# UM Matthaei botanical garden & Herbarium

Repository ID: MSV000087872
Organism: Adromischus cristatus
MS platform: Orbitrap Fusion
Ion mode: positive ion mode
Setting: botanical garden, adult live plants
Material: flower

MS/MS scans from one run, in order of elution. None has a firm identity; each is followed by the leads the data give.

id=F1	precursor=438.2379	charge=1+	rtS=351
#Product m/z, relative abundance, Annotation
70.9118, 2, 
72.0424, 2, 
72.0813, 3, C4H10N+
79.0440, 2, 
98.9133, 2, 
104.8606, 2, 
134.0337, 2, 
147.0439, 19, C9H7O2+ coumaroyl acylium
195.0450, 2, 
203.1158, 2, 
204.1016, 75, C12H14NO2+ (piece *CCCNC(=O)C=Cc1ccc(O)cc1)
218.1178, 3, 
231.0712, 2, 
275.1742, 7, 
292.2012, 32, C16H26N3O2+ (loss of C9H6O2)
420.2309, 3, 
421.2099, 5, 
438.2379, 100, C25H32N3O4+ precursor
Assignment: Likely Dicoumaroyl Spermidine, O=C(C=Cc1ccc(O)cc1)NCCCCNCCCNC(=O)C=Cc1ccc(O)cc1 (C25H31N3O4, [M+H]+).
Candidates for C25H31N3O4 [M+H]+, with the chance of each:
- Dicoumaroyl Spermidine, O=C(C=Cc1ccc(O)cc1)NCCCCNCCCNC(=O)C=Cc1ccc(O)cc1 (0.74)
- O=C1CC(c2ccc(O)cc2)NCCCN(C(=O)C=Cc2ccc(O)cc2)CCCCN1 (0.07)
- not listed (0.19)

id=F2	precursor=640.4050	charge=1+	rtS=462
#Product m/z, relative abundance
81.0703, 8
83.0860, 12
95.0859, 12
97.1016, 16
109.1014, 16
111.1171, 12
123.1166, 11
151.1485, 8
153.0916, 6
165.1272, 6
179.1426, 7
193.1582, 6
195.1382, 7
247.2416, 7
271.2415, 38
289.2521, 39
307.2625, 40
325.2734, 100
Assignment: Formula candidates: C34H58NO10+ (92% of fragment height). Assuming C34H58NO10+: main product ions: 325.2734 C20H37O3+, 307.2625 C20H35O2+, 289.2521 C20H33O+, 271.2415 C20H31+, 247.2416 C18H31+, 195.1382 C12H19O2+, 193.1582 C13H21O+, 179.1426 C12H19O+, 165.1272 C11H17O+, 153.0916 C9H13O2+, 151.1485 C11H19+, 123.1166 C9H15+, 111.1171 C8H15+, 109.1014 C8H13+, 97.1016 C7H13+, 95.0859 C7H11+, 83.0860 C6H11+, 81.0703 C6H9+.

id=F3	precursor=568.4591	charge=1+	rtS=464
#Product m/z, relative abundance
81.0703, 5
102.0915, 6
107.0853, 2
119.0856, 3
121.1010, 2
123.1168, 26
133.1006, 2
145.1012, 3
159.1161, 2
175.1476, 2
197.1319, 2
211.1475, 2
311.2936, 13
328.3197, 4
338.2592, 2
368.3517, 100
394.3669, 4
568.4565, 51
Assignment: Fragments with one fitting formula: 123.1168 C9H15+, 102.0915 C5H12NO+.

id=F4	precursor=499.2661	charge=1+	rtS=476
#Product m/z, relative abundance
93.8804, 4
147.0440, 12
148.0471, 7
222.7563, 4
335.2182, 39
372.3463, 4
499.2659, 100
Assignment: Ion formula probably C27H40NaO7+.

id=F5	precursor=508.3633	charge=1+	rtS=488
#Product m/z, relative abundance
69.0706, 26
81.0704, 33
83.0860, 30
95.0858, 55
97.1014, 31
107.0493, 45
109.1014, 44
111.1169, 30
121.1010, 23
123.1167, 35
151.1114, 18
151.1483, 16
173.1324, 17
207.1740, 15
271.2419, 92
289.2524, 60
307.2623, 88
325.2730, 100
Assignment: Formula candidates: C29H50NO6+ (91% of fragment height). Assuming C29H50NO6+: assigned ions: 325.2730 C20H37O3+, 307.2623 C20H35O2+, 289.2524 C20H33O+, 271.2419 C20H31+, 207.1740 C14H23O+, 173.1324 C13H17+, 151.1483 C11H19+, 151.1114 C10H15O+, 123.1167 C9H15+, 121.1010 C9H13+, 111.1169 C8H15+, 109.1014 C8H13+, 107.0493 C7H7O+, 97.1014 C7H13+, 95.0858 C7H11+, 83.0860 C6H11+, 81.0704 C6H9+, 69.0706 C5H9+.

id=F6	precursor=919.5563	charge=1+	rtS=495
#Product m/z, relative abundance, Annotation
161.9327, 2, 
176.1060, 3, 
549.2136, 3, 
563.2283, 10, C33H31N4O5+
581.2383, 78, C33H33N4O6+
591.2242, 5, C34H31N4O6+
595.2524, 6, 
605.2395, 23, C35H33N4O6+
609.2310, 8, 
613.2679, 3, 
623.2485, 17, C35H35N4O7+
640.2507, 17, 
641.2594, 100, C35H37N4O8+
863.7809, 3, 
886.5652, 3, 
891.5529, 7, 
901.5421, 5, 
919.5552, 21, C55H75N4O8+ precursor
Assignment: Ion C55H75N4O8+, likely [M+H]+ of C55H74N4O8; structure open. Likely class: Tetrapyrroles and derivatives.
Candidates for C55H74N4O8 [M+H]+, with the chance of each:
- CCC1=C(C=O)c2cc3[nH]c(cc4nc(c5c6[nH]c(cc1n2)c(C)c6C(=O)C5C(=O)OC)C(CCC(=O)OCC=C(C)CCCC(C)CCCC(C)CCCC(C)C)C4C)c(C)c3C(O)CO (in silico) (0.12)
- CCC1=C(C)C2=CC3=NC(=C(C)C3=C(C)O)C=C3NC(=C4C5=NC(=CC1=N2)C(C)=C5C(=O)OC4(O)C(=O)OC)C(CCC(=O)OCC=C(C)CCCC(C)CCCC(C)CCCC(C)C)C3C (0.06)
- not listed (0.82)
